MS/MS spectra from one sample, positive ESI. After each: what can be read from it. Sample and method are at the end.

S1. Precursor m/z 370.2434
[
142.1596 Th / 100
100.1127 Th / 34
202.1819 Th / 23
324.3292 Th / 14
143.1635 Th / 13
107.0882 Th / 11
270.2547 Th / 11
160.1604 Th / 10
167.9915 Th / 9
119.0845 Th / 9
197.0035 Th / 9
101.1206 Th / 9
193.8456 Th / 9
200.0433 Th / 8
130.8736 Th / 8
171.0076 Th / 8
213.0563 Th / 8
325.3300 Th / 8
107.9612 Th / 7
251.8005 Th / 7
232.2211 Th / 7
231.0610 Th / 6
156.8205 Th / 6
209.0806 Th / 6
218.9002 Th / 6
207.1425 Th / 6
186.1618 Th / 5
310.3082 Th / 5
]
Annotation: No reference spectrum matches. No formula scored well. Fragments with one fitting formula: 142.1596 C9H20N+, 100.1127 C6H14N+. tR 368 s.

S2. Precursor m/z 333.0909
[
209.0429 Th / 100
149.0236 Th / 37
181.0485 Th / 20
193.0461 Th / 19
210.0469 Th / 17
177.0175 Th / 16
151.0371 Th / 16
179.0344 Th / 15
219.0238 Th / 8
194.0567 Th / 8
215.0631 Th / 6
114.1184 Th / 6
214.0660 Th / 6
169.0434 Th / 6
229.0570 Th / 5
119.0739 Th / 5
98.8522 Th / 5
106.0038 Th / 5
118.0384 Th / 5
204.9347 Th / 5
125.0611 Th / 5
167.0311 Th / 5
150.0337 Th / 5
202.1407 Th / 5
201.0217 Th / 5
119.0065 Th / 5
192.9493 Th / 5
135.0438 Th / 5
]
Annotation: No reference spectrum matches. Tentative formulas, best first: C12H17N2O9+ (83% of fragment height). tR 266 s.

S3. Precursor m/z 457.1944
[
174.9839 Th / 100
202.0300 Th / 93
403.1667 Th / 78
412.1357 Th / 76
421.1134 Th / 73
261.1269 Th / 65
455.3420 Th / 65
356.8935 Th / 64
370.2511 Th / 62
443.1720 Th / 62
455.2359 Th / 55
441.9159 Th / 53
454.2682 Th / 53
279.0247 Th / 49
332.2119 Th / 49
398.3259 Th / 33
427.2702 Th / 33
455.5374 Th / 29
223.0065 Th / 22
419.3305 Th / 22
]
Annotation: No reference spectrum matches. No formula scored well. Precursor loses C2H7N to 412.1357, 3 H2O to 403.1667. tR 423 s.

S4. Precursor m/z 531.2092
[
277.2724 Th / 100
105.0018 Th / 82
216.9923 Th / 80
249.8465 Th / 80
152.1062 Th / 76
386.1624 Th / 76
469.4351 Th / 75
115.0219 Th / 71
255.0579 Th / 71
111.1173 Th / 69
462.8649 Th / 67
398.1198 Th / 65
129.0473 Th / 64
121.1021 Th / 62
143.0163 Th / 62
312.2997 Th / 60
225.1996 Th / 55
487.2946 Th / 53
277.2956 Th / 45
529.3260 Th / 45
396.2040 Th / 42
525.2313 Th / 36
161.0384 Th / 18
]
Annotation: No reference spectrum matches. No formula scored well. Fragments with one fitting formula: 121.1021 C9H13+, 111.1173 C8H15+. tR 404 s.

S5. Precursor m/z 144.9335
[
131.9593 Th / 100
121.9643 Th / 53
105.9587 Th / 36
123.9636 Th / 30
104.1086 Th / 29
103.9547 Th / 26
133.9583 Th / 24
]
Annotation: Reads as inorganic or metal-containing ion. Confidence 0.80. tR 458 s.

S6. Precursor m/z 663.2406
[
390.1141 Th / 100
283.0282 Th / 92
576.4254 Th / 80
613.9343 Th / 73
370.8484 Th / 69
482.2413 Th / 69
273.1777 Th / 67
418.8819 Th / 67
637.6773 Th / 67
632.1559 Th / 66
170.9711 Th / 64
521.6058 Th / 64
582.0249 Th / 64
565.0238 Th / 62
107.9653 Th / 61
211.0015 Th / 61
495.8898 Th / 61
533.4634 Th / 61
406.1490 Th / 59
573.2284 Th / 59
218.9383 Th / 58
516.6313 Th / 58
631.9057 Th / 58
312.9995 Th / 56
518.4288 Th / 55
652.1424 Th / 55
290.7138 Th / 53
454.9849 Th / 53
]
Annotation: Ion formula probably C34H40NaO12+. tR 397 s.

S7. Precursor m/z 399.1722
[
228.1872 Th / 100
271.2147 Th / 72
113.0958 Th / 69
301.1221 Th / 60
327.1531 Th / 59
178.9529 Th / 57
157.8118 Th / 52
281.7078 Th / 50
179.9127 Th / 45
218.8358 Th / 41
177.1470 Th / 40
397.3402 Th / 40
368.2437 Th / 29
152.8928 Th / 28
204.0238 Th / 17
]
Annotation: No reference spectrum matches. Tentative formulas, best first: C22H27N2O3S+ (50% of fragment height). tR 409 s.

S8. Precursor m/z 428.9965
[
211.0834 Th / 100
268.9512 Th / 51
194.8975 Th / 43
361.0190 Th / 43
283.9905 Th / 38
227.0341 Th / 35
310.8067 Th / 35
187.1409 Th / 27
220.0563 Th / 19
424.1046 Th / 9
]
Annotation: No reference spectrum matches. Tentative formulas, best first: C15H20BrClKN2O3+ (77% of fragment height). The first would be C15H20BrClN2O3 as [M+K]+. Assuming C15H20BrClKN2O3+: fragments: 361.0190 C15H19BrClO3+, 283.9905 C11H11BrNO3+, 268.9512 C10H7BrClN2+, 227.0341 C8H13ClKN2O+. tR 212 s.

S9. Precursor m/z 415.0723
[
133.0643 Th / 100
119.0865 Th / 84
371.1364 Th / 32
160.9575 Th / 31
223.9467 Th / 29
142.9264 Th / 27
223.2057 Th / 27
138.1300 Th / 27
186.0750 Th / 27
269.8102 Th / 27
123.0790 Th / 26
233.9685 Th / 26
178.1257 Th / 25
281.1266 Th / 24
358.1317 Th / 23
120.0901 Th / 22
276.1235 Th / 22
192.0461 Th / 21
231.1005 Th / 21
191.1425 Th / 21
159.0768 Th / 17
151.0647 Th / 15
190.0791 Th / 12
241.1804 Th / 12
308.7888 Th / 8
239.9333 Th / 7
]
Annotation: Ion formula probably C23H21Cl2OS+. A better scan would help confirm this. tR 344 s.

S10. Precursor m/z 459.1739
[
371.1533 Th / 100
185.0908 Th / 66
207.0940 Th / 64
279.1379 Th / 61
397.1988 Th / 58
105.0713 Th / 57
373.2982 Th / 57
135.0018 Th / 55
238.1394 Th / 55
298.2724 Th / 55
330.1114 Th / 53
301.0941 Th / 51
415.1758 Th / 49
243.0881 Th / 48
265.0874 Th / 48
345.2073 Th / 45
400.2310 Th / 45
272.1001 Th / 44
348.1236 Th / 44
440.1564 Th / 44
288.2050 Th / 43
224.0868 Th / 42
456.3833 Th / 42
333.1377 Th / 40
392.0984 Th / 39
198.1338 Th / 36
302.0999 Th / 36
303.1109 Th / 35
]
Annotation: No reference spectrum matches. No formula scored well. tR 374 s.

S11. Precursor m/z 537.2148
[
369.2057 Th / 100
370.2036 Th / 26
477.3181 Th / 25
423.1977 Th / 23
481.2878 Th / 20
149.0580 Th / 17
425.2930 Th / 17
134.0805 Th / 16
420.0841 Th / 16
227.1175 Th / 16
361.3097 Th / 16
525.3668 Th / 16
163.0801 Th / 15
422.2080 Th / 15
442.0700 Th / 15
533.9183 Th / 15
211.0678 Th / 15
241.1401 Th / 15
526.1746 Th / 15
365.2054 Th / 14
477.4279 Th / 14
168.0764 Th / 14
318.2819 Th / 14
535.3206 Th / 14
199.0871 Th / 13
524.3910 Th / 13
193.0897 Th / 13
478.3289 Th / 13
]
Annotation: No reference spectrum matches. No formula scored well. Fragments with one fitting formula: 134.0805 C5H12NO3+. tR 457 s.

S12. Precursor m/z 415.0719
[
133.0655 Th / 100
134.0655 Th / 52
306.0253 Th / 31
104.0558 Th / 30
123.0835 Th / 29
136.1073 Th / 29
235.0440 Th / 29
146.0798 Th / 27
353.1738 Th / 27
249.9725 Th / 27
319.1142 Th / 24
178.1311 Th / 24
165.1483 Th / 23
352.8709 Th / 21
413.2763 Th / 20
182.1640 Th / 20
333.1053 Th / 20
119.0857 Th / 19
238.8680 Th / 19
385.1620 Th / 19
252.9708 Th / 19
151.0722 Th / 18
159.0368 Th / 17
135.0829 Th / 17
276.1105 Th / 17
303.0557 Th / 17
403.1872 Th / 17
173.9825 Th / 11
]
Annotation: Ion formula probably C23H21Cl2OS+. A better scan would help confirm this. Some main peaks are unassigned, so the spectrum may be mixed. tR 339 s.

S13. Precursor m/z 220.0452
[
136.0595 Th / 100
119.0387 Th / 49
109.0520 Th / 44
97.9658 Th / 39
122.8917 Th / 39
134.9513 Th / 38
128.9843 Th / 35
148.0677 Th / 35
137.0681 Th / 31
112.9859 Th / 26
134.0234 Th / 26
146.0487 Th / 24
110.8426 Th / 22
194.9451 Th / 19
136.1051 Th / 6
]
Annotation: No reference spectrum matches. Tentative formulas, best first: C7H10NO7+ (39% of fragment height). Precursor loses C3H9NO2 to 128.9843. tR 110 s.

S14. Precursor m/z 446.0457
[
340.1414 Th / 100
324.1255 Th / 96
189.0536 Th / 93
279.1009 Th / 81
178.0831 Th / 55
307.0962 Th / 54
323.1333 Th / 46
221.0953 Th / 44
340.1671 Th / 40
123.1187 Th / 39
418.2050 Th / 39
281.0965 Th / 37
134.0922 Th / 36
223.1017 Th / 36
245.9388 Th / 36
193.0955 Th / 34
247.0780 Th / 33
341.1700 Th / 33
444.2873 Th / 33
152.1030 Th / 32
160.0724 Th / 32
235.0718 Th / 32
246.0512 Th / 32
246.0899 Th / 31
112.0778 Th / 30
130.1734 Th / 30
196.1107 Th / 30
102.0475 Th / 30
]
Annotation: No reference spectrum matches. No formula scored well. Fragments with one fitting formula: 123.1187 C9H15+, 112.0778 C6H10NO+. tR 306 s.

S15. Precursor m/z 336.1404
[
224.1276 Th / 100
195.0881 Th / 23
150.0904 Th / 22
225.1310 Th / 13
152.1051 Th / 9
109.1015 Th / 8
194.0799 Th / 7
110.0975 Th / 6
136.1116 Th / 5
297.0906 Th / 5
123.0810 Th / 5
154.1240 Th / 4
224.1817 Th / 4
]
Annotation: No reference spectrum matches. Tentative formulas, best first: C12H22N3O8+ (83% of fragment height). Fragments with one fitting formula: 110.0975 C7H12N+. tR 424 s.

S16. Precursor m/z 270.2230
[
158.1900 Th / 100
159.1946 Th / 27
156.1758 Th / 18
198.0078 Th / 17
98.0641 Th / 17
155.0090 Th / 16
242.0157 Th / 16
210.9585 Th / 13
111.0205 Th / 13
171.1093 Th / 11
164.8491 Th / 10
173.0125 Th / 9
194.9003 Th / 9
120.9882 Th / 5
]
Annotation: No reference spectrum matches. No formula scored well. Fragments with one fitting formula: 158.1900 C10H24N+, 156.1758 C10H22N+. tR 326 s.

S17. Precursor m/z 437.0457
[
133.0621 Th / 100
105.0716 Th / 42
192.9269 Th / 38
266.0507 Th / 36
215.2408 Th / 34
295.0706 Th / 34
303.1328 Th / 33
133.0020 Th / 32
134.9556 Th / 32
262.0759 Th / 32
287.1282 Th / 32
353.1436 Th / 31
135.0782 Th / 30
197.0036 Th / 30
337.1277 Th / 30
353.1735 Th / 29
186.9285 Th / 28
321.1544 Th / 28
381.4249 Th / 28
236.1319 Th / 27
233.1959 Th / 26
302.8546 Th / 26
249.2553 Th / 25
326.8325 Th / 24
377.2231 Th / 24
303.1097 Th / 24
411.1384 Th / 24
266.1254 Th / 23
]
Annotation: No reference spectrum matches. Tentative formulas, best first: C17H23BrKN2O4+ (72% of fragment height). The first would be C17H23BrN2O4 as [M+K]+. Assuming C17H23BrKN2O4+: fragment formulas: 303.1097 C14H20KN2O3+, 287.1282 C17H19O4+, 186.9285 C3H5BrKN2+, 135.0782 C4H11N2O3+, 134.9556 C2H4BrN2+, 133.0621 C4H9N2O3+, 105.0716 C8H9+. tR 337 s.

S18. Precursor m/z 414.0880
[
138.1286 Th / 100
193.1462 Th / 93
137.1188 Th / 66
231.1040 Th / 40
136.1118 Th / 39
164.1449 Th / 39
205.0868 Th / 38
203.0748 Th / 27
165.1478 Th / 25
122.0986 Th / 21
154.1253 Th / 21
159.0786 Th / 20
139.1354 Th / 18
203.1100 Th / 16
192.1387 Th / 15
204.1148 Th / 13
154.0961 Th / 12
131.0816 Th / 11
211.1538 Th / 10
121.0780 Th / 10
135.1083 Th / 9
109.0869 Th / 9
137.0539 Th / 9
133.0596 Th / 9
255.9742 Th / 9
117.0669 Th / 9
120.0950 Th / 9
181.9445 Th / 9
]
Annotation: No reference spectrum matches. No formula scored well. Fragments with one fitting formula: 164.1449 C11H18N+, 138.1286 C9H16N+, 122.0986 C8H12N+. tR 286 s.

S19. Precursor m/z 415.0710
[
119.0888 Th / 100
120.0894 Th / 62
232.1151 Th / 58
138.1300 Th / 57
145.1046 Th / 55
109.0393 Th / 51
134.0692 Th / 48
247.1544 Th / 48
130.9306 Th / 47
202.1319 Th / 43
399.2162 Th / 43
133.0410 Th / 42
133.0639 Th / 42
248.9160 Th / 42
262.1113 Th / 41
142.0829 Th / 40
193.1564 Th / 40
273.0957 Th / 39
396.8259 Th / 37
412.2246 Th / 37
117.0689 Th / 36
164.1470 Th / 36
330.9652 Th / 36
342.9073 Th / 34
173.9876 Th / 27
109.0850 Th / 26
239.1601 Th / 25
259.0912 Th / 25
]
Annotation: Ion formula probably C23H21Cl2OS+. A better scan would help confirm this. Some main peaks are unassigned, so the spectrum may be mixed. tR 340 s.

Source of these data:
Instrument: maXis
Run type: standard
Method: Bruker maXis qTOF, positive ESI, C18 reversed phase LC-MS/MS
Material: natural product library compound MLS001048954
Dataset: NIH Natural Products Library
Repository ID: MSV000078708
